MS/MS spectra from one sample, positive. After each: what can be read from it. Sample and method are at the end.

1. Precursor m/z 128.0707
55.0549: 11 <C4H7+ loss of C2H3NO2>,
57.0341: 9 <C3H5O+ loss of C3H5NO>,
58.0657: 7 <C3H8N+ loss of C3H2O2>,
68.9826: 5,
69.0339: 11 <C4H5O+ loss of C2H5NO>,
70.0655: 8 <C4H8N+ loss of C2H2O2>,
71.0496: 8 <C4H7O+ loss of C2H3NO>,
72.0811: 6 <C4H10N+ loss of C2O2>,
81.0338: 7 <C5H5O+ loss of CH5NO>,
82.0653: 80 <C5H8N+ loss of CH2O2>,
83.0494: 8 <C5H7O+ loss of CH3NO>,
83.0606: 6,
83.0858: 5,
84.0445: 37 <C4H6NO+ loss of C2H4O>,
84.0809: 21 <C5H10N+ loss of CO2>,
85.0070: 35,
86.0065: 20,
88.9527: 7,
97.0079: 14,
100.0246: 14,
100.0758: 19 <C5H10NO+ loss of CO>,
101.1076: 7,
105.0037: 11,
110.0089: 8,
110.0603: 19 <C6H8NO+ loss of H2O>,
111.9686: 7,
112.9672: 9,
128.0709: 100 <C6H10NO2+ precursor>
What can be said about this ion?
Ion formula probably C6H10NO2+. (p = 0.90). RT = 238 s

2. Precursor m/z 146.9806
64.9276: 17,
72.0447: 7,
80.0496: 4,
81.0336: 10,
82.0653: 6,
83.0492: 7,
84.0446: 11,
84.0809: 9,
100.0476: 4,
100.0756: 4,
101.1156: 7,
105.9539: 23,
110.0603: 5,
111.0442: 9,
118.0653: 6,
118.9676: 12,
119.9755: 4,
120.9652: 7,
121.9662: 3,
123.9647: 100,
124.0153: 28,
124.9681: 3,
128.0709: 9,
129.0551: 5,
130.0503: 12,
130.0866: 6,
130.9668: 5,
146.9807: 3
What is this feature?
Likely inorganic or metal-containing ion. This scan alone may not settle the call. (p = 0.78). RT = 280 s

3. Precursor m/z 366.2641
59.0832: 4,
60.0812: 14 <C3H10N+>,
80.9480: 5,
81.0701: 6 <C6H9+>,
85.0285: 100 <C4H5O2+>,
86.0318: 6,
87.0079: 4,
90.9767: 5,
95.0857: 5 <C7H11+>,
100.1293: 4,
107.0854: 6 <C8H11+>,
119.0853: 5 <C9H11+>,
121.1015: 10 <C9H13+>,
138.0554: 4 <C7H8NO2+>,
145.1013: 5 <C11H13+>,
163.1481: 7 <C12H19+>,
167.0857: 17 <C13H11+ loss of C8H25NO4>,
182.8430: 5,
236.9701: 5,
239.0093: 10,
264.9882: 29,
324.0020: 25,
366.2642: 48 <C21H36NO4+ precursor>
Identity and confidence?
Probably CAR 14:3, C21H35NO4, as [M+H]+. (p = 0.73). RT = 258 s

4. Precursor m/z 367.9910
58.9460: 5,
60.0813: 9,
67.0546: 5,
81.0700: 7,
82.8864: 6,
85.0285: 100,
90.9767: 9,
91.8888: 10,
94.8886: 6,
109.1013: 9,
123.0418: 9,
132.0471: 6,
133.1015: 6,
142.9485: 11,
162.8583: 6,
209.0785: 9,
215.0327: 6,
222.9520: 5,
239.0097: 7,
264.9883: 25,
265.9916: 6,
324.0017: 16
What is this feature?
Precursor loses CO2 to 324.0017. Small ions: 133.1015 C10H13+, 109.1013 C8H13+, 85.0285 C4H5O2+, 81.0700 C6H9+, 67.0546 C5H7+, 60.0813 C3H10N+. Formula candidates: C8H13NNaO10P2+ (58% of fragment height). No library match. RT = 283 s

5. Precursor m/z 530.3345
88.8804: 5,
91.8867: 4,
91.8893: 11,
95.0853: 4 <C7H11+>,
107.0857: 4 <C8H11+>,
124.9360: 4,
141.0187: 17 <C6H5O4+>,
147.1171: 6 <C11H15+>,
161.1327: 7 <C12H17+>,
165.8620: 4,
166.7992: 5,
257.2265: 100 <C19H29+>,
258.2299: 25,
283.2429: 6 <C21H31+>,
352.9713: 5
Annotation?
Likely formula C27H44O9 ([M+NH4]+, ion C27H48NO9+). (p = 0.89). RT = 236 s.
Structure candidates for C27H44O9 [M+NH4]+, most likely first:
  Pregnanetriol 3a-O-b-glucuronide, CC(O)C1(O)CCC2C3CCC4CC(OC5OC(C(=O)O)C(O)C(O)C5O)CCC4(C)C3CCC21C, p=0.36
  CC(O)C1CCC2C3CC(OC4OC(C(=O)O)C(O)C(O)C4O)C4CC(O)CCC4(C)C3CCC12C, p=0.07
  CC(O)C1CCC2C3CC(O)C4CC(OC5OC(C(=O)O)C(O)C(O)C5O)CCC4(C)C3CCC12C, p=0.06
  CC12CCC(O)CC1CCC1C2CCC2(C)C(C(CO)OC3OC(C(=O)O)C(O)C(O)C3O)CCC12, p=0.04
  not listed, p=0.47

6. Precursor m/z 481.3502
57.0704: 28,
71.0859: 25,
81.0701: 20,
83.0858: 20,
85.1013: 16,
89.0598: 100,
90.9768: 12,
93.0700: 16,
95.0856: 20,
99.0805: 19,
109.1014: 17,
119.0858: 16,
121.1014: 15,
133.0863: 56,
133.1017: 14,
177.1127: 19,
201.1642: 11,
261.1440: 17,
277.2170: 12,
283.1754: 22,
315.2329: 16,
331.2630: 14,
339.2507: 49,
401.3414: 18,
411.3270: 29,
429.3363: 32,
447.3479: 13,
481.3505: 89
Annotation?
Small ions: 133.1017 C10H13+, 133.0863 C6H13O3+, 121.1014 C9H13+, 119.0858 C9H11+, 109.1014 C8H13+, 99.0805 C6H11O+, 95.0856 C7H11+, 93.0700 C7H9+, 89.0598 C4H9O2+, 85.1013 C6H13+, 83.0858 C6H11+, 81.0701 C6H9+, 71.0859 C5H11+, 57.0704 C4H9+. No confident formula. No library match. RT = 377 s

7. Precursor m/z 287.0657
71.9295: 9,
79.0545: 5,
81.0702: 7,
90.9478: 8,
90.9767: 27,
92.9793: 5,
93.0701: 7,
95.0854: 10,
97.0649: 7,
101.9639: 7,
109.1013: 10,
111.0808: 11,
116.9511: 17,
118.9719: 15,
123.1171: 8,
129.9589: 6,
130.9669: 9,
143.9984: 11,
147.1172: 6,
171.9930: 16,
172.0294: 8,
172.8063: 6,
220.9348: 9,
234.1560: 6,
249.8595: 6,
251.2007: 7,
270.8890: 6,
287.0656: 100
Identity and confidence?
Small ions: 97.0649 C6H9O+, 93.0701 C7H9+, 81.0702 C6H9+, 79.0545 C6H7+. No confident formula. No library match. RT = 260 s

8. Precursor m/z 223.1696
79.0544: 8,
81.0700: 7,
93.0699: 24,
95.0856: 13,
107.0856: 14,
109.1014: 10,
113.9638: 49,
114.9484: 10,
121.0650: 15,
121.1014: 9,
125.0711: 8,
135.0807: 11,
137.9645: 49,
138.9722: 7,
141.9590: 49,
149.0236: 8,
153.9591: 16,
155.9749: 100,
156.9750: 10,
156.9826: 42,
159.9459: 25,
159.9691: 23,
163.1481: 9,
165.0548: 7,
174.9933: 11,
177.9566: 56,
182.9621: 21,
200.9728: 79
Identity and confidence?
Ion formula probably C14H23O2+. Much of the strong signal is not assigned to this ion. RT = 271 s

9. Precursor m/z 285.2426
55.0547: 10 <C4H7+>,
69.0702: 44 <C5H9+>,
80.9481: 17,
81.0701: 25 <C6H9+>,
83.0856: 28 <C6H11+>,
85.0649: 12 <C5H9O+>,
90.9768: 11,
95.0856: 37 <C7H11+ loss of C10H22O3>,
97.1014: 26 <C7H13+ loss of C10H20O3>,
99.0804: 9 <C6H11O+ loss of C11H22O2>,
107.0856: 12 <C8H11+ loss of C9H22O3>,
109.1014: 100 <C8H13+ loss of C9H20O3>,
111.1170: 23 <C8H15+ loss of C9H18O3>,
121.1015: 19 <C9H13+ loss of C8H20O3>,
123.1170: 61 <C9H15+ loss of C8H18O3>,
127.1121: 29 <C8H15O+ loss of C9H18O2>,
135.1173: 12 <C10H15+ loss of C7H18O3>,
137.1330: 33 <C10H17+ loss of C7H16O3>,
149.1327: 28 <C11H17+ loss of C6H16O3>,
163.1482: 19,
191.1073: 31,
191.1799: 22 <C14H23+ loss of C3H10O3>,
201.0550: 12,
205.1228: 15,
217.1226: 13,
233.2265: 21,
243.1125: 9,
269.2477: 47
Best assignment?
Ion formula probably C17H33O3+. (p = 0.87). RT = 338 s

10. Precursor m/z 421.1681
56.9707: 4,
80.9479: 9,
90.9768: 17,
91.8879: 8,
121.1016: 6 <C9H13+>,
127.9875: 6,
154.0651: 5 <C11H8N+>,
166.0778: 7,
201.0470: 100 <C13H10Cl+>,
202.0501: 10,
203.0438: 18,
240.1976: 5,
259.9474: 5,
277.2161: 20,
291.2791: 6,
315.9314: 5,
334.8447: 6,
335.3881: 5,
369.2630: 16,
384.4211: 6
What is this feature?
Likely formula C25H25ClN2O2 ([M+H]+, ion C25H26ClN2O2+). This scan alone may not settle the call. (p = 0.92). RT = 247 s.
Structure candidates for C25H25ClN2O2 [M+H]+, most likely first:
  O=C(O)c1ccc(CN2CCN(C(c3ccccc3)c3ccc(Cl)cc3)CC2)cc1, p=0.11
  Clc1ccc(C(c2ccccc2)N2CCN(Cc3ccc4c(c3)OCO4)CC2)cc1 (in silico), p=0.05
  not listed, p=0.84

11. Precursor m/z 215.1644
69.0703: 40 <C5H9+ loss of C7H14O3>,
71.0495: 15 <C4H7O+ loss of C8H16O2>,
72.0812: 13,
80.9480: 95,
81.0701: 45 <C6H9+ loss of C6H14O3>,
83.0858: 25 <C6H11+ loss of C6H12O3>,
90.9769: 34,
91.8872: 15,
91.8899: 14,
93.0700: 11 <C7H9+ loss of C5H14O3>,
95.0856: 100 <C7H11+ loss of C5H12O3>,
97.0651: 22 <C6H9O+ loss of C6H14O2>,
97.1018: 11 <C7H13+ loss of C5H10O3>,
100.1124: 22,
109.1014: 37 <C8H13+ loss of C4H10O3>,
119.0859: 14 <C9H11+ loss of C3H12O3>,
121.1016: 23 <C9H13+ loss of C3H10O3>,
123.0808: 20,
133.1018: 14 <C10H13+ loss of C2H10O3>,
133.9305: 17,
151.1486: 25 <C11H19+ loss of CH2O2 + H2O>,
161.1328: 26 <C12H17+ loss of 3 H2O>,
174.9770: 23,
176.0141: 10,
189.0876: 17,
197.1549: 12 <C12H21O2+ loss of H2O>,
198.1138: 13,
215.1647: 35 <C12H23O3+ precursor>
What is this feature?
Likely formula C12H22O3 ([M+H]+, ion C12H23O3+). (p = 0.75). RT = 248 s.
Structure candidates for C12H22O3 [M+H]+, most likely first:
  11-Oxododecanoic acid, CC(=O)CCCCCCCCCC(=O)O, p=0.05
  12-oxododecanoic acid, O=CCCCCCCCCCCC(=O)O, p=0.05
  not listed, p=0.90

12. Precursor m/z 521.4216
55.0548: 26 <C4H7+>,
57.0704: 10 <C4H9+>,
67.0546: 24 <C5H7+>,
69.0702: 100 <C5H9+>,
81.0700: 35 <C6H9+>,
83.0856: 21 <C6H11+>,
91.0543: 14 <C7H7+>,
93.0700: 22 <C7H9+>,
95.0856: 31 <C7H11+>,
97.1013: 14 <C7H13+>,
105.0701: 13 <C8H9+>,
107.0857: 16 <C8H11+>,
109.1014: 25 <C8H13+>,
111.1170: 13 <C8H15+>,
119.0857: 21 <C9H11+>,
121.1015: 22 <C9H13+>,
123.1169: 19 <C9H15+>,
125.0964: 9 <C8H13O+>,
133.1014: 32 <C10H13+>,
135.1174: 11 <C10H15+>,
137.0966: 9 <C9H13O+>,
139.1121: 11 <C9H15O+>,
147.1171: 12 <C11H15+>,
189.1642: 41 <C14H21+>,
207.1747: 22 <C14H23O+>,
279.2323: 12 <C18H31O2+>,
347.2946: 34 <C23H39O2+ loss of C9H18O3>,
348.2981: 11
What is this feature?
Likely formula C32H56O5 ([M+H]+, ion C32H57O5+). (p = 0.70). RT = 367 s

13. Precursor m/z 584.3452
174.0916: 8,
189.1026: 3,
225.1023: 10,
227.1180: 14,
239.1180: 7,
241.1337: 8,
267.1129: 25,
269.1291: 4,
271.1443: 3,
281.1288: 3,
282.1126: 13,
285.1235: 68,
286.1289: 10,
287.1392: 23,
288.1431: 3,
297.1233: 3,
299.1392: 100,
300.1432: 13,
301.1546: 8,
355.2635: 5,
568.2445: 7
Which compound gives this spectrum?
Ion formula probably C30H50NO10+. This scan alone may not settle the call. RT = 236 s

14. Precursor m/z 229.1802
55.0548: 25 <C4H7+ loss of C9H18O3>,
67.0547: 29 <C5H7+ loss of C8H18O3>,
69.0703: 30 <C5H9+ loss of C8H16O3>,
81.0700: 56 <C6H9+ loss of C7H16O3>,
83.0858: 63 <C6H11+ loss of C7H14O3>,
95.0856: 100 <C7H11+ loss of C6H14O3>,
96.0890: 16,
97.1013: 16 <C7H13+ loss of C6H12O3>,
107.0858: 18 <C8H11+ loss of C5H14O3>,
109.1013: 59 <C8H13+ loss of C5H12O3>,
111.0807: 17 <C7H11O+ loss of C6H14O2>,
115.0757: 15 <C6H11O2+ loss of C7H14O>,
118.9496: 41,
119.0859: 23 <C9H11+ loss of C4H14O3>,
121.1016: 23 <C9H13+ loss of C4H12O3>,
121.9731: 21,
123.1172: 29 <C9H15+ loss of C4H10O3>,
124.0876: 19,
128.9511: 37,
147.1171: 21 <C11H15+ loss of C2H10O3>,
147.9523: 31,
149.1325: 17 <C11H17+ loss of C2H8O3>,
163.9407: 20,
165.9627: 37,
175.1489: 55 <C13H19+ loss of 3 H2O>,
176.1519: 24,
184.8893: 38,
195.1384: 18 <C12H19O2+ loss of CH6O>
Which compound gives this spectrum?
Likely formula C13H24O3 ([M+H]+, ion C13H25O3+). (p = 0.88). RT = 268 s

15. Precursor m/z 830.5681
55.0547: 3,
57.0704: 5 <C4H9+>,
67.0546: 5 <C5H7+>,
71.0732: 7,
71.0858: 4,
79.0543: 5 <C6H7+>,
81.0700: 8 <C6H9+>,
83.0856: 4 <C6H11+>,
85.1013: 3,
86.0965: 68 <C5H12N+>,
87.0999: 3,
91.0544: 5 <C7H7+>,
93.0699: 5 <C7H9+>,
95.0855: 5 <C7H11+>,
97.1013: 3,
119.0855: 3,
146.9820: 100 <C2H5NaO4P+>,
184.0736: 11,
325.2109: 12,
647.5002: 6
What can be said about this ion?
Ion formula probably C46H82NNaO8P+. (p = 0.69). RT = 396 s

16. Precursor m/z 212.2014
57.0703: 4 <C4H9+ loss of C9H17NO>,
59.0368: 2,
68.9930: 2,
69.0702: 7 <C5H9+ loss of C8H17NO>,
70.0655: 3 <C4H8N+ loss of C9H18O>,
72.0810: 8 <C4H10N+ loss of C9H16O>,
81.0699: 6 <C6H9+ loss of C7H17NO>,
83.0857: 8 <C6H11+ loss of C7H15NO>,
88.0758: 11 <C4H10NO+ loss of C9H16>,
95.0856: 9 <C7H11+ loss of C6H15NO>,
97.1013: 6 <C7H13+ loss of C6H13NO>,
98.0967: 4 <C6H12N+ loss of C7H14O>,
100.1122: 6 <C6H14N+ loss of C7H12O>,
107.0856: 7 <C8H11+ loss of C5H15NO>,
109.0651: 3 <C7H9O+ loss of C6H17N>,
109.1015: 3 <C8H13+ loss of C5H13NO>,
111.0440: 2,
113.9641: 5,
121.1014: 6,
126.1279: 4 <C8H16N+ loss of C5H10O>,
135.1172: 6 <C10H15+ loss of C3H11NO>,
167.1546: 5,
169.1699: 4,
170.1541: 3 <C10H20NO+ loss of C3H6>,
172.9778: 7,
185.9842: 2,
195.1387: 3,
212.2013: 100 <C13H26NO+ precursor>
Annotation?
Ion formula probably C13H26NO+. (p = 0.66). RT = 271 s

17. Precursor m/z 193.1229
58.0657: 20,
81.0704: 14 <C6H9+ loss of C6H8O2>,
89.0600: 13,
91.0544: 23 <C7H7+ loss of C5H10O2>,
93.0701: 13 <C7H9+ loss of C5H8O2>,
105.0700: 31 <C8H9+ loss of C4H8O2>,
109.1015: 14 <C8H13+ loss of C4H4O2>,
112.0066: 15,
119.0861: 34 <C9H11+ loss of C3H6O2>,
128.0198: 36,
128.9511: 14,
129.0205: 28,
129.9568: 17,
130.0171: 24,
130.9670: 40,
133.0653: 21 <C9H9O+ loss of C3H8O>,
133.1018: 13 <C10H13+ loss of C2H4O2>,
135.0444: 100 <C8H7O2+ loss of C4H10>,
135.0814: 13 <C9H11O+ loss of C3H6O>,
135.1172: 18 <C10H15+ loss of C2H2O2>,
138.0668: 22 <C8H10O2+•>,
147.1172: 77 <C11H15+ loss of CH2O2>,
148.9773: 52,
149.0599: 25 <C9H9O2+ loss of C3H8>,
155.9757: 13,
170.9730: 15,
176.9723: 15,
193.1234: 32 <C12H17O2+ precursor>
What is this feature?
Ion formula probably C12H17O2+. (p = 0.84). RT = 269 s.
Structure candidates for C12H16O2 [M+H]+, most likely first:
  Benzyl isovalerate, CC(C)CC(=O)OCc1ccccc1, p=0.15
  ibufenac, CC(C)Cc1ccc(CC(=O)O)cc1, p=0.08
  Senkyunolide A, CCCCC1OC(=O)C2=C1CCC=C2, p=0.07
  not listed, p=0.70

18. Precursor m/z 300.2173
55.0548: 14 <C4H7+>,
74.0968: 19 <C4H12N+>,
79.0546: 14 <C6H7+>,
84.0446: 17 <C4H6NO+>,
89.0599: 15,
93.0700: 38 <C7H9+>,
95.0857: 33 <C7H11+>,
97.0650: 17 <C6H9O+>,
99.0444: 22 <C5H7O2+>,
107.0859: 32 <C8H11+ loss of C8H19NO4>,
109.1016: 37 <C8H13+ loss of C8H17NO4>,
112.0999: 24,
119.0858: 13 <C9H11+ loss of C7H19NO4>,
121.1014: 100 <C9H13+ loss of C7H17NO4>,
130.0502: 52 <C5H8NO3+ loss of C11H22O>,
133.1017: 24 <C10H13+ loss of C6H17NO4>,
135.1175: 18 <C10H15+ loss of C6H15NO4>,
145.1018: 19 <C11H13+ loss of C5H17NO4>,
147.1174: 22 <C11H15+ loss of C5H15NO4>,
148.0609: 55 <C5H10NO4+ loss of C11H20>,
149.1326: 15 <C11H17+ loss of C5H13NO4>,
161.1327: 17 <C12H17+ loss of C4H13NO4>,
163.1483: 39 <C12H19+ loss of C4H11NO4>,
164.9208: 15,
187.1492: 15 <C14H19+ loss of C2H11NO4>,
255.1135: 29,
255.2111: 17,
283.1737: 17
Best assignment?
Ion formula probably C16H30NO4+. (p = 0.74). RT = 253 s

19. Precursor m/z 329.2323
55.0547: 8 <C4H7+>,
57.0703: 10 <C4H9+>,
67.0546: 13 <C5H7+>,
81.0700: 17 <C6H9+>,
95.0856: 20 <C7H11+>,
97.1013: 9 <C7H13+>,
98.9842: 51,
107.0856: 10 <C8H11+>,
109.0650: 15 <C7H9O+>,
109.1013: 20 <C8H13+>,
116.9509: 15,
119.0854: 9 <C9H11+>,
121.1012: 17 <C9H13+>,
129.0549: 20 <C6H9O3+>,
137.0602: 11 <C8H9O2+ loss of C10H24O3>,
151.1485: 8 <C11H19+ loss of C7H14O5>,
155.0703: 100 <C8H11O3+ loss of C10H22O2>,
171.9928: 12,
174.0091: 14,
244.0142: 22,
244.8899: 9,
266.8737: 23,
275.2007: 13 <C18H27O2+ loss of 3 H2O>,
277.2162: 14,
293.2111: 14 <C18H29O3+ loss of 2 H2O>,
295.2264: 27,
311.2219: 38 <C18H31O4+ loss of H2O>,
312.2251: 10
What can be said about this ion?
Ion formula probably C18H33O5+. (p = 0.89). RT = 311 s

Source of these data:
Species: Homo sapiens
MS platform: Q Exactive
Study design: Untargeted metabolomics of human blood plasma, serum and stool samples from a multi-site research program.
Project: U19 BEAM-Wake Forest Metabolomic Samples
